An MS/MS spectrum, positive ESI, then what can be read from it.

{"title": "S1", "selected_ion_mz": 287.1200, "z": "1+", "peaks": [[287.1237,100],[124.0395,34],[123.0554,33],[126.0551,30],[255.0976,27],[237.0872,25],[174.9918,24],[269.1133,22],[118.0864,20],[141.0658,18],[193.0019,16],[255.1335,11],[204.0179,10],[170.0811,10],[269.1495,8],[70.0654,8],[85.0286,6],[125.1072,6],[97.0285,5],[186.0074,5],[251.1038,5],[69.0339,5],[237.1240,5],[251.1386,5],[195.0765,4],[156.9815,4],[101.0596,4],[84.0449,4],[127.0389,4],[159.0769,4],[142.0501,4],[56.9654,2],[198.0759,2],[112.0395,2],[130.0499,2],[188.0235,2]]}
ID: Small ions: 130.0499 C5H8NO3+, 125.1072 C7H13N2+, 118.0864 C5H12NO2+, 85.0286 C4H5O2+, 84.0449 C4H6NO+, 70.0654 C4H8N+. Often a marker: 70.0654 (proline immonium); isomers are possible. Formula candidates: C16H16FN2O2+ (score 0.36, explains 47%). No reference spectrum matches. RT = 0.3 min

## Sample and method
Source: Homo sapiens
Mass spectrometer: Q Exactive
Study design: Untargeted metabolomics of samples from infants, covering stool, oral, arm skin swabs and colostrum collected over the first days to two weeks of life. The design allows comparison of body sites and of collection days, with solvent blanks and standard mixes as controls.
This injection: time: day 7; material: arm skin swab; method: C18 reverse phase, positive ESI, Q Exactive; extract: ethanol-water (9:1)
Tags: SEED, untargeted metabolomics, fecal
